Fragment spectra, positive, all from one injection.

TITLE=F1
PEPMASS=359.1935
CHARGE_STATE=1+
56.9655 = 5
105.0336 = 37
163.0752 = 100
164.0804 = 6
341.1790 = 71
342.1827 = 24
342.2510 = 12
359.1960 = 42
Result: Ranked ion formulas (unconfirmed): C14H31O10+, score 0.45. It comes off at 4.1 min.

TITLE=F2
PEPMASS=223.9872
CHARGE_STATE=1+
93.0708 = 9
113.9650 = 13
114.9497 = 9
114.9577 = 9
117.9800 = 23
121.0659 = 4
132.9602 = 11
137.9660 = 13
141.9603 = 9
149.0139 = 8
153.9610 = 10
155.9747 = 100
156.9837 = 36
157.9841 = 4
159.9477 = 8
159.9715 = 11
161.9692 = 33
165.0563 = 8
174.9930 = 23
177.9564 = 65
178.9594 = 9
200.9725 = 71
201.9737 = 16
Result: Likely inorganic or metal-containing ion. It comes off at 4.5 min.

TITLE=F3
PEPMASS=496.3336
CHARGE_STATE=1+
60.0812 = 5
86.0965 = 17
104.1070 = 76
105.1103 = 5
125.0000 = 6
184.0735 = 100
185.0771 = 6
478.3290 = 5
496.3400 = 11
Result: By mass alone: 104.1070 C5H14NO+, 86.0965 C5H12N+. It comes off at 5.0 min.

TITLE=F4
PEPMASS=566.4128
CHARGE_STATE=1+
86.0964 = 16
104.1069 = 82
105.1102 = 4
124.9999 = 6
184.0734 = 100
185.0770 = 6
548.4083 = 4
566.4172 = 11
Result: Likely the lipid LPC 21:0 (C29H60NO7P, [M+H]+). It comes off at 5.2 min.
Peak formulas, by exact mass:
86.0964 C5H12N+
104.1069 C5H14NO+
124.9999 C2H6O4P+
184.0734 C5H15NO4P+
548.4083 C29H59NO6P+ (loss of H2O)
566.4172 precursor

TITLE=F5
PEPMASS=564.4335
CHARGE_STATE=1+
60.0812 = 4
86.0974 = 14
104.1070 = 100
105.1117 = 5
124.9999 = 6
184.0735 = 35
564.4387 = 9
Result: Likely the lipid LPC O-22:1 (C30H62NO6P, [M+H]+). It comes off at 5.2 min.
Peak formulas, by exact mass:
60.0812 C3H10N+
86.0974 C5H12N+
104.1070 C5H14NO+
124.9999 C2H6O4P+
184.0735 C5H15NO4P+
564.4387 precursor

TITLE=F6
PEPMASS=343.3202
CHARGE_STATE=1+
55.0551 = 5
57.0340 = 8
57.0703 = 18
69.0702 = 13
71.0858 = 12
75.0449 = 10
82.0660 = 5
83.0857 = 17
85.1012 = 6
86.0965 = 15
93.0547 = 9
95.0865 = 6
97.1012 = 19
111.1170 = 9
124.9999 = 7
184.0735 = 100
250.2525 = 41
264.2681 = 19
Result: By mass alone: 111.1170 C8H15+, 97.1012 C7H13+, 95.0865 C7H11+, 93.0547 C3H9O3+, 86.0965 C5H12N+, 85.1012 C6H13+, 83.0857 C6H11+, 75.0449 C3H7O2+, 71.0858 C5H11+, 69.0702 C5H9+, 57.0703 C4H9+, 57.0340 C3H5O+. It comes off at 5.7 min.

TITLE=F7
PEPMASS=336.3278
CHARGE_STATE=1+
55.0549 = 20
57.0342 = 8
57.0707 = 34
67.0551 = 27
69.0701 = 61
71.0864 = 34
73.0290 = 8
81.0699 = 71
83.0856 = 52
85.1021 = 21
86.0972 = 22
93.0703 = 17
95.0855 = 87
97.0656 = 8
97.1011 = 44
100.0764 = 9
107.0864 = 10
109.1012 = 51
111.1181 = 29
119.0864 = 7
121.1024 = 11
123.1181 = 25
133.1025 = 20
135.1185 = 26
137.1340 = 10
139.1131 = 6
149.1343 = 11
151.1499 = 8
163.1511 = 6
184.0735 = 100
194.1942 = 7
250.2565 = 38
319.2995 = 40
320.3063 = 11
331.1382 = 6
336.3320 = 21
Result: By mass alone: 119.0864 C9H11+, 109.1012 C8H13+, 107.0864 C8H11+, 100.0764 C5H10NO+, 97.1011 C7H13+, 97.0656 C6H9O+, 95.0855 C7H11+, 93.0703 C7H9+, 86.0972 C5H12N+, 85.1021 C6H13+, 83.0856 C6H11+, 81.0699 C6H9+, 73.0290 C3H5O2+, 71.0864 C5H11+, 69.0701 C5H9+, 67.0551 C5H7+, 57.0707 C4H9+, 57.0342 C3H5O+, 55.0549 C4H7+. It comes off at 6.0 min.

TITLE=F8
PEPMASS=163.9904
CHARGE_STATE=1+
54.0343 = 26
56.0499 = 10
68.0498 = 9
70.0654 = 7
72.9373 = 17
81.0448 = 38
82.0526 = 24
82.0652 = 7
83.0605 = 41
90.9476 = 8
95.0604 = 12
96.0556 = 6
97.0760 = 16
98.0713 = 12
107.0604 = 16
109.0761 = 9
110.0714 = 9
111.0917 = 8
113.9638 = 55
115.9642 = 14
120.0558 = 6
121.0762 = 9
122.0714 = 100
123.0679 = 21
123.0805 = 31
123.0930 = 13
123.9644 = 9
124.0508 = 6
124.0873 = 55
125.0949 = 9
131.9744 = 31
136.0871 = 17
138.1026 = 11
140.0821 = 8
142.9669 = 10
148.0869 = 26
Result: Not annotated. It comes off at 6.1 min.

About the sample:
Species: Mus musculus
MS platform: Q-Exactive
Study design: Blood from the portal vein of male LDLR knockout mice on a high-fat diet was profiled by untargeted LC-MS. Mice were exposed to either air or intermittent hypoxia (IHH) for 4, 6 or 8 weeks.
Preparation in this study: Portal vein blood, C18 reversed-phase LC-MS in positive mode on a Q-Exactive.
Medium: high-fat diet
Latitude and longitude as deposited: 32.84 N, 117.26 W
Genotype: LDLR knockout
Treatment: intermittent hypoxia (IHH)
Material: portal vein blood
Method: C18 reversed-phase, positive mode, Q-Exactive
Time: 4 weeks
Dataset: Mouse Blood Metabolites
